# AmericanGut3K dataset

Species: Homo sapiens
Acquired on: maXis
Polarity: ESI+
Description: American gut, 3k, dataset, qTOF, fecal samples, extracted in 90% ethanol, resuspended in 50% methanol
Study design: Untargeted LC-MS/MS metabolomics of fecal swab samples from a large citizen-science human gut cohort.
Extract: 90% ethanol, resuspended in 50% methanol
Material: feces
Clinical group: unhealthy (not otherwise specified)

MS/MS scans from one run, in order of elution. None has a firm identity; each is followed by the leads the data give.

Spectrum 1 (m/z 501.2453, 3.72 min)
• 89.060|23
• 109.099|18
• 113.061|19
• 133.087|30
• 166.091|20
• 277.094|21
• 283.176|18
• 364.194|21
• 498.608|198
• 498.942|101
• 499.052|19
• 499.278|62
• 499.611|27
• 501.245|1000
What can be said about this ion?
The ion is C26H38NaO8+. This ion alone may not settle the call.

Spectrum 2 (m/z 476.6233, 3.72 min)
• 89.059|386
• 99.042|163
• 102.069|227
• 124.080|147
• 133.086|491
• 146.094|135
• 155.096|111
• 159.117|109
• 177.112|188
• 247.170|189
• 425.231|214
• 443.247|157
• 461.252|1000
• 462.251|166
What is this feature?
By mass alone: 159.117 C12H15+, 133.086 C6H13O3+, 89.059 C4H9O2+. Often a marker: 133.086 (polyethylene glycol unit), 89.059 (polyethylene glycol unit); isomers are possible.

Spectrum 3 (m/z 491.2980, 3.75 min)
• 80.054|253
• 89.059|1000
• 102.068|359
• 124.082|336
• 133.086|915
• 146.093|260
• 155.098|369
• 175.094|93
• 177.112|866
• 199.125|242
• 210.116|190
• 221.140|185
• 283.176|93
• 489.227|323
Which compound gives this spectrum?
Best ion formula, uncertain: C28H43O7+. This scan alone may not settle the call. Estimated probability 0.67.
Fragment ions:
  283.176 = C12H27O7+

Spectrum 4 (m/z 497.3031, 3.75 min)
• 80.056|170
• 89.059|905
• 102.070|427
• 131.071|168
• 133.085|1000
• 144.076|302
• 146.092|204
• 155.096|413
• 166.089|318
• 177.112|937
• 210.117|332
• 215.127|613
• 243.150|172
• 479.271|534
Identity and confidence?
By mass alone: 144.076 C5H10N3O2+, 89.059 C4H9O2+. Often a marker: 89.059 (polyethylene glycol unit); isomers are possible.

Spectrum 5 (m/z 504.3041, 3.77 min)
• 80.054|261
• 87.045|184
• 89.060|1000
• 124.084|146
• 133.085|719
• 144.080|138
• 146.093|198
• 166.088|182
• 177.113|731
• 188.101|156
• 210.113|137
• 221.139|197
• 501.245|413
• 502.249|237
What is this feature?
Best ion formula, uncertain: C21H46NO12+. This scan alone may not settle the call.

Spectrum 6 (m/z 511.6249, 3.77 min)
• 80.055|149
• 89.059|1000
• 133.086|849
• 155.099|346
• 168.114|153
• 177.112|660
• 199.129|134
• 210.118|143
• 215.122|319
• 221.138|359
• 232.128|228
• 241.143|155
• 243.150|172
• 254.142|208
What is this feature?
By mass alone: 89.059 C4H9O2+. Often a marker: 89.059 (polyethylene glycol unit); isomers are possible.

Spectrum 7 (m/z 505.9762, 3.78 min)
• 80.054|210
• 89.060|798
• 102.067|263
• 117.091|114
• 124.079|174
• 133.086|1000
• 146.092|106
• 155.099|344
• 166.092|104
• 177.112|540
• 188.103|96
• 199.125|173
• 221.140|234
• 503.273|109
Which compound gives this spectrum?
By mass alone: 133.086 C6H13O3+, 89.060 C4H9O2+. Often a marker: 133.086 (polyethylene glycol unit), 89.060 (polyethylene glycol unit); isomers are possible.

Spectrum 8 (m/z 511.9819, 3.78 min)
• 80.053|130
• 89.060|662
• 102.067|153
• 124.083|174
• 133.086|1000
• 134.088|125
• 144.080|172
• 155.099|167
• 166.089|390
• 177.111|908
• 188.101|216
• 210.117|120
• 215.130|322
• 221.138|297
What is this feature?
By mass alone: 144.080 C10H10N+, 89.060 C4H9O2+. Often a marker: 89.060 (polyethylene glycol unit); isomers are possible.

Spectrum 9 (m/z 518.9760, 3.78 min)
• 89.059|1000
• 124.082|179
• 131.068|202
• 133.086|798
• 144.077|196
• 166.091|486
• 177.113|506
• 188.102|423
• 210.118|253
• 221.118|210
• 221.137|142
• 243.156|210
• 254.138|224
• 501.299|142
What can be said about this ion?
By mass alone: 133.086 C6H13O3+, 89.059 C4H9O2+. Often a marker: 133.086 (polyethylene glycol unit), 89.059 (polyethylene glycol unit); isomers are possible.

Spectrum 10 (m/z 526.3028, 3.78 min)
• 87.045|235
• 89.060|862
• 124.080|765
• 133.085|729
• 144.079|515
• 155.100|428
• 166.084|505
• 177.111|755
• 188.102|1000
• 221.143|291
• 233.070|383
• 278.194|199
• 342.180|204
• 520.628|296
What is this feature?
By mass alone: 89.060 C4H9O2+, 87.045 C4H7O2+. Often a marker: 89.060 (polyethylene glycol unit); isomers are possible.

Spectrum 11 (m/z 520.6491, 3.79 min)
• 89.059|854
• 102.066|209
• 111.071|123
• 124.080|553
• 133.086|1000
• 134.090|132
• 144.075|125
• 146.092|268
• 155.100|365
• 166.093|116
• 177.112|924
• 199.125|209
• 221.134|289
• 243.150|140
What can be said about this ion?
By mass alone: 89.059 C4H9O2+. Often a marker: 89.059 (polyethylene glycol unit); isomers are possible.

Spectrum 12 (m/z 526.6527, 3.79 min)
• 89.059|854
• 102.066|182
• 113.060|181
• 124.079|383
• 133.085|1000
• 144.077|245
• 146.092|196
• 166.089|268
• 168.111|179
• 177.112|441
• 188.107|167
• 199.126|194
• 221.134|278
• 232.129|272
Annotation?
By mass alone: 113.060 C6H9O2+, 89.059 C4H9O2+. Often a marker: 89.059 (polyethylene glycol unit); isomers are possible.

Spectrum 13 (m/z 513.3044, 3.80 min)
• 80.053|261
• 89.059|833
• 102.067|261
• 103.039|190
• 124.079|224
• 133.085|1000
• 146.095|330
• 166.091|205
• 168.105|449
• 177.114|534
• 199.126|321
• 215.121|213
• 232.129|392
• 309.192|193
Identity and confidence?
By mass alone: 146.095 C10H12N+, 103.039 C4H7O3+, 89.059 C4H9O2+. Often a marker: 89.059 (polyethylene glycol unit); isomers are possible.

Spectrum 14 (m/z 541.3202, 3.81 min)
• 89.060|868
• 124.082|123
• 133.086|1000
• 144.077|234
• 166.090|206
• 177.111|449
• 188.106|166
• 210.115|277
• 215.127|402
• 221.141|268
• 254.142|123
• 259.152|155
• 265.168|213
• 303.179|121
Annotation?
C25H49O12+; most likely C25H48O12 as [M+H]+. No structure assigned. This scan alone may not settle the call. Estimated probability 0.90.
Fragment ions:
  89.060 = C4H9O2+
  133.086 = C6H13O3+
  177.111 = C8H17O4+
  215.127 = C11H19O4+
  259.152 = C13H23O5+
  303.179 = C15H27O6+
Ranked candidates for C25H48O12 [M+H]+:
  O=C(O)CCCCCCCC(=O)OCCOCCOCCOCCOCCOCCOCCOCCO (in silico) 15%
  other 85%

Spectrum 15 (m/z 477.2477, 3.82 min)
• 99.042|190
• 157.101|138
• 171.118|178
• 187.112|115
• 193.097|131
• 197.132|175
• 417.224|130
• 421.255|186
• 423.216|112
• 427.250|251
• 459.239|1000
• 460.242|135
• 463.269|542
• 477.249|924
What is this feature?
Best ion formula, uncertain: C26H37O8+. This scan alone may not settle the call. Estimated probability 0.87.
Fragment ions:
  157.101 = C12H13+
  187.112 = C13H15O+
  197.132 = C15H17+
  417.224 = C24H33O6+
  421.255 = C24H37O6+
  423.216 = C26H31O5+
  459.239 = C26H35O7+
  477.249 = C26H37O8+ (precursor)

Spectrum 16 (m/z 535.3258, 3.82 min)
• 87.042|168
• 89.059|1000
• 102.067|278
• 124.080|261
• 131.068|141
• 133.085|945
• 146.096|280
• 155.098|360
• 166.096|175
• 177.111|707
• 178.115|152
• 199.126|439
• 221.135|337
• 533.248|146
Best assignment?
By mass alone: 146.096 C10H12N+, 89.059 C4H9O2+. Often a marker: 89.059 (polyethylene glycol unit); isomers are possible.

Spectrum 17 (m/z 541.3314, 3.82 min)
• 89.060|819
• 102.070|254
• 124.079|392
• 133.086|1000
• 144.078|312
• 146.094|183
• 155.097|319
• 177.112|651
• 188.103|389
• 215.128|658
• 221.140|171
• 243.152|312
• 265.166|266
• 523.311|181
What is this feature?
By mass alone: 133.086 C6H13O3+, 89.060 C4H9O2+. Often a marker: 133.086 (polyethylene glycol unit), 89.060 (polyethylene glycol unit); isomers are possible.

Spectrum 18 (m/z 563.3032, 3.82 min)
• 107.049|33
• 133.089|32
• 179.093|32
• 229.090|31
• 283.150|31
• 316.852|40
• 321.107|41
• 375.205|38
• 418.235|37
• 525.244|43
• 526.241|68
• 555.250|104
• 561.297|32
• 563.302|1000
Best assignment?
Best ion formula, uncertain: C27H47O12+. This scan alone may not settle the call.

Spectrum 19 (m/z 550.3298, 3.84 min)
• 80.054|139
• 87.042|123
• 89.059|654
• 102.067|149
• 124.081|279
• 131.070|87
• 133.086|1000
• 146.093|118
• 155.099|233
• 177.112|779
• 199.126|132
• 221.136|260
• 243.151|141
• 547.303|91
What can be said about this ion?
By mass alone: 133.086 C6H13O3+, 89.059 C4H9O2+. Often a marker: 133.086 (polyethylene glycol unit), 89.059 (polyethylene glycol unit); isomers are possible.

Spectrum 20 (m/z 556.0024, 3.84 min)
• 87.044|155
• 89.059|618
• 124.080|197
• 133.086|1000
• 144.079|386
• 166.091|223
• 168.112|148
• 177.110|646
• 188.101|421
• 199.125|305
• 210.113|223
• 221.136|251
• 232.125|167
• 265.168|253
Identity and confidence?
By mass alone: 89.059 C4H9O2+, 87.044 C4H7O2+. Often a marker: 89.059 (polyethylene glycol unit); isomers are possible.

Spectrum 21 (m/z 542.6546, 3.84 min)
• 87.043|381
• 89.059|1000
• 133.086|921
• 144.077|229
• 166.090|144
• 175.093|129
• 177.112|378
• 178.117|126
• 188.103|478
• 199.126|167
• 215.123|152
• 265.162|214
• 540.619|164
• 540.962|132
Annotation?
By mass alone: 89.059 C4H9O2+, 87.043 C4H7O2+. Often a marker: 89.059 (polyethylene glycol unit); isomers are possible.

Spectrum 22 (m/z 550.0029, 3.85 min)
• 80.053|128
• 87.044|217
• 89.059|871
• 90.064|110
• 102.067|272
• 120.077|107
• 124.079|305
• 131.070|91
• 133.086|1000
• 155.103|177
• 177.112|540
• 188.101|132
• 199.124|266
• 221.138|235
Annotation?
By mass alone: 133.086 C6H13O3+, 131.070 C6H11O3+, 89.059 C4H9O2+, 87.044 C4H7O2+. Often a marker: 133.086 (polyethylene glycol unit), 89.059 (polyethylene glycol unit); isomers are possible.

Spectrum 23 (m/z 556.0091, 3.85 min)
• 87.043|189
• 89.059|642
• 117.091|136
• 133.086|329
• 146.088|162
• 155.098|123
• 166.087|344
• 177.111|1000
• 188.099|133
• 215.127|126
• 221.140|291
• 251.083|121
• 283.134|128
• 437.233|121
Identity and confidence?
By mass alone: 133.086 C6H13O3+, 117.091 C6H13O2+, 89.059 C4H9O2+, 87.043 C4H7O2+. Often a marker: 133.086 (polyethylene glycol unit), 89.059 (polyethylene glycol unit); isomers are possible.

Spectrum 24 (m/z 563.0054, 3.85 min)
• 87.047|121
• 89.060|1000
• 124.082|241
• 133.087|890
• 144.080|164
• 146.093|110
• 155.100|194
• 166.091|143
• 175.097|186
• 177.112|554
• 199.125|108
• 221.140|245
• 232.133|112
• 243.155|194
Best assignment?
By mass alone: 144.080 C10H10N+, 133.087 C6H13O3+, 89.060 C4H9O2+. Often a marker: 133.087 (polyethylene glycol unit), 89.060 (polyethylene glycol unit); isomers are possible.

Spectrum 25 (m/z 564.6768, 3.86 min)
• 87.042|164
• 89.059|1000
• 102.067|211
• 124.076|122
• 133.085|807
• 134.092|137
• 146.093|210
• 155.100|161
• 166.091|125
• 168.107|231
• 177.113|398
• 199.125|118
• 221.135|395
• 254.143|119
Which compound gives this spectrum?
By mass alone: 124.076 C7H10NO+, 89.059 C4H9O2+. Often a marker: 89.059 (polyethylene glycol unit); isomers are possible.

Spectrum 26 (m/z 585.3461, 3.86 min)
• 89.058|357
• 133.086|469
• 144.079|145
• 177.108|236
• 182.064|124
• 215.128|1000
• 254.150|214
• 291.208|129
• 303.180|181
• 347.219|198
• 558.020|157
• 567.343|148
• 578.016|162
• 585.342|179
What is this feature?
Tentatively C#CCOCCOCCOCCOCCOCCOCCOCCOCCOCCOCCOCCOCCO (C27H52O13, [M+H]+).

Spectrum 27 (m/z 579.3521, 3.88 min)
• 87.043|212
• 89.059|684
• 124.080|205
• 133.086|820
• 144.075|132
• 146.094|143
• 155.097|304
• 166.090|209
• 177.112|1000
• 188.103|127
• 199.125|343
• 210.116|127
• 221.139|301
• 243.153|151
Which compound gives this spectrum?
Best ion formula, uncertain: C32H51O9+. This scan alone may not settle the call. Estimated probability 0.86.

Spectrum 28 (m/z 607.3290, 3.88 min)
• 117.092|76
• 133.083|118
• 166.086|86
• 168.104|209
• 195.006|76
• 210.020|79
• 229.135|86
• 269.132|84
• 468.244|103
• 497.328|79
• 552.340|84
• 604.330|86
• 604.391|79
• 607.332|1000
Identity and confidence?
Best ion formula, uncertain: C29H51O13+. This scan alone may not settle the call.

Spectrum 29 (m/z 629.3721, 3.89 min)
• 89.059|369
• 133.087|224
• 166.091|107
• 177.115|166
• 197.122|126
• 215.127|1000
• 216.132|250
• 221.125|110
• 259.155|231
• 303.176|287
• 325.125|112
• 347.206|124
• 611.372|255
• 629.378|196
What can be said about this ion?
Best ion formula, uncertain: C29H57O14+. This scan alone may not settle the call.
